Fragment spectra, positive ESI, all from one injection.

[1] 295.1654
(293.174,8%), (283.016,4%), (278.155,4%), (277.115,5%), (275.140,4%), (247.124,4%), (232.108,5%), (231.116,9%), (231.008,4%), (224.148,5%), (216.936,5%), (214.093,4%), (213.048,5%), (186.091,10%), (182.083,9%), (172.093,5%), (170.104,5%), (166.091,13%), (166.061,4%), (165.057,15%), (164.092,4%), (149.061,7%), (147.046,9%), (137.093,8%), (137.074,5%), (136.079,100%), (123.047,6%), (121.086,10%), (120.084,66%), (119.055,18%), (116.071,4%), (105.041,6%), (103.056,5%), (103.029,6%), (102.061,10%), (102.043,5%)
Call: Ion C15H23N2O4+, likely [M+H]+ of C15H22N2O4; structure open. Much of the strong signal is not assigned to this ion. Eluted at 63 s.

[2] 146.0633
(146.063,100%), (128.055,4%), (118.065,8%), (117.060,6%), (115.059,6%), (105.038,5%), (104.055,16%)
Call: Best ion formula, uncertain: C6H12NOS+. Eluted at 65 s.

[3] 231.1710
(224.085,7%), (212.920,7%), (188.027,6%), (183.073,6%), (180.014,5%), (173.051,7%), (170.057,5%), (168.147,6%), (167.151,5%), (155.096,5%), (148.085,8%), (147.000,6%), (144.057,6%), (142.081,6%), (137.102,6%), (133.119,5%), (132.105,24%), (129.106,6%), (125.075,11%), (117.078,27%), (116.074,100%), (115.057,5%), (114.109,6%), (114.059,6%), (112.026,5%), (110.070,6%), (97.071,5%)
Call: Best ion formula, uncertain: C11H23N2O3+. A better scan would help confirm this. Much of the strong signal is not assigned to this ion. Eluted at 71 s.

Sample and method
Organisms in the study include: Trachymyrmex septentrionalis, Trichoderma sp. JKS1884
MS platform: maXis
Sample: material: fungus garden; extract: dichloromethane:methanol 2:1; time: day 0; treatment: PBS control
Project: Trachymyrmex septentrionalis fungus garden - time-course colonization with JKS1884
